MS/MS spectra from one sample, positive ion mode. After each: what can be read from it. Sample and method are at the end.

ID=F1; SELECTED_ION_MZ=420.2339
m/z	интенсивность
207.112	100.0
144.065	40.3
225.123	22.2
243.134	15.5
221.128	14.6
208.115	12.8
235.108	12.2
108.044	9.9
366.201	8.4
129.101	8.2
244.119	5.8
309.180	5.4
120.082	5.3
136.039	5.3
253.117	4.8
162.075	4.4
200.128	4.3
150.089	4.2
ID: Low-mass fragments fit 144.065 C6H10NO3+, 108.044 C6H6NO+. No formula scored well. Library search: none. Observed at 2.5 min.

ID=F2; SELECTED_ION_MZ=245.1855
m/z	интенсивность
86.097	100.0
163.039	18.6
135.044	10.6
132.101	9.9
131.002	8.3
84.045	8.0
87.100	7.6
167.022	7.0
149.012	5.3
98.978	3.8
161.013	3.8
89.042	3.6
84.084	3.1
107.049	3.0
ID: Tentative composition C12H25N2O3+. This spectrum alone may not be enough to confirm it. Observed at 2.6 min.
Ranked candidates for C12H24N2O3 [M+H]+: Leucylleucine, CC(C)CC(N)C(=O)NC(CC(C)C)C(=O)O, p=21%; H-Leu-Ile-OH, CCC(C)C(NC(=O)C(N)CC(C)C)C(=O)O, p=3%; not listed, p=76%
Peaks: 84.045: C4H6NO+; 86.097: C5H12N+; 132.101: C6H14NO2+

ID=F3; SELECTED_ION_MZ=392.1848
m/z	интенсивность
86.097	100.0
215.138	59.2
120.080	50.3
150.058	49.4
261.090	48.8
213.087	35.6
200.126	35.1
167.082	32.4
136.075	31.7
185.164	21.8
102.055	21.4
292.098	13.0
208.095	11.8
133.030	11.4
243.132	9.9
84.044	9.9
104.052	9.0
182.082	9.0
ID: Tentatively Ile-Met-Glu, CCC(C)C(N)C(=O)NC(CCSC)C(=O)NC(CCC(=O)O)C(=O)O or a related isomer (C16H29N3O6S, [M+H]+). Likely class: Polypeptides. Observed at 2.7 min.
Peaks: 84.044: C4H6NO+; 86.097: C5H12N+; 102.055: C4H8NO2+; 104.052: C4H10NS+; 120.080: C8H10N+; 136.075: C8H10NO+; 150.058: C5H12NO2S+; 167.082: C8H11N2O2+; 182.082: C9H12NO3+; 185.164: C10H21N2O+; 213.087: C9H13N2O4+; 215.138: C10H19N2O3+; 261.090: C10H17N2O4S+

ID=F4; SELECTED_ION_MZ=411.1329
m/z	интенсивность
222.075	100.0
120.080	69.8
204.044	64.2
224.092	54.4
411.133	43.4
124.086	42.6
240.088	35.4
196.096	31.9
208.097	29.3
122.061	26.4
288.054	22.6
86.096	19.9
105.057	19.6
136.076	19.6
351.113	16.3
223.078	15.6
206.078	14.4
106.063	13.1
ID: Likely formula C17H22N4O6S ([M+H]+, ion C17H23N4O6S+). Observed at 2.5 min.
Ranked candidates for C17H22N4O6S [M+H]+: Cc1cc(C)nc(NS(=O)(=O)c2ccc(NCC(=O)C(O)C(O)CO)cc2)n1 (in silico), p=11%; not listed, p=89%
Peaks: 86.096: C5H12N+; 105.057: C7H7N+•; 120.080: C8H10N+; 124.086: C6H10N3+; 136.076: C8H10NO+; 196.096: C10H14NO3+; 208.097: C11H14NO3+; 222.075: C11H12NO4+; 224.092: C11H14NO4+; 288.054: C11H14NO6S+; 411.133: C17H23N4O6S+ precursor

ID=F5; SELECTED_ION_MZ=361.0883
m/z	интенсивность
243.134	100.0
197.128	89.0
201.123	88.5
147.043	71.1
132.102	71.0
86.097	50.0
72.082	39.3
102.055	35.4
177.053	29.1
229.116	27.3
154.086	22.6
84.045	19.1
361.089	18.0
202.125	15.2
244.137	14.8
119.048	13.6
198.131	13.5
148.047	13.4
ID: Low-mass fragments fit 154.086 C8H12NO2+, 132.102 C6H14NO2+, 102.055 C4H8NO2+. Candidate ion formulas, none certain: C14H21N2O5S2+ (66% of fragment height). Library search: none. Observed at 2.7 min.

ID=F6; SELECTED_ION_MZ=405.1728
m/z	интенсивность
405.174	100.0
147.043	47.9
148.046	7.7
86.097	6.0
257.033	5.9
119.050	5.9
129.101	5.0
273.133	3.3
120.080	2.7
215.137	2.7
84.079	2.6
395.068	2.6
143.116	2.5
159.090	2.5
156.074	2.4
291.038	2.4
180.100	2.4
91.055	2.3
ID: Low-mass fragments fit 120.080 C8H10N+, 86.097 C5H12N+. No formula scored well. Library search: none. Observed at 2.7 min.

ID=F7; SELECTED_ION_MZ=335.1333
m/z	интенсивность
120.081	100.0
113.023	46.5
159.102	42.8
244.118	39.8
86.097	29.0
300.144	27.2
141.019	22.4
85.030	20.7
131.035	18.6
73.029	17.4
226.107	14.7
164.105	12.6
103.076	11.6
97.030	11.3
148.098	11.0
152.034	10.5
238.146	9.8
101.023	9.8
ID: Neutral losses: C6H8O6 to 159.102. Low-mass fragments fit 159.102 C8H15O3+, 120.081 C8H10N+, 113.023 C5H5O3+, 103.076 C5H11O2+, 101.023 C4H5O3+, 86.097 C5H12N+. No formula scored well. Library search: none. Observed at 2.6 min.

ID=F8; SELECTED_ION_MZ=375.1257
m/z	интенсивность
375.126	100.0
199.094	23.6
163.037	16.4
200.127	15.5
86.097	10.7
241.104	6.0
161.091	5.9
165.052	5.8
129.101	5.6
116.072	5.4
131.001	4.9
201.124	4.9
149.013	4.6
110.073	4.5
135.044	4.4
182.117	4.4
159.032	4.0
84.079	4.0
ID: Neutral losses: C6H8O6 to 199.094. Low-mass fragments fit 86.097 C5H12N+. No formula scored well. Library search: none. Observed at 2.6 min.

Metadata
Source given for the study: food metagenome
MS platform: maXis
Extract: methanol
Material: supernatant from fermenting juice
Strain: apple variety Ribston Pippen
Latitude and longitude as deposited: 33.07 N, 116.59 W
Time: day 21 of fermentation
Method: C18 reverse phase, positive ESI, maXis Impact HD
Study: GFOP - Food - Plate1-26;28
Accession: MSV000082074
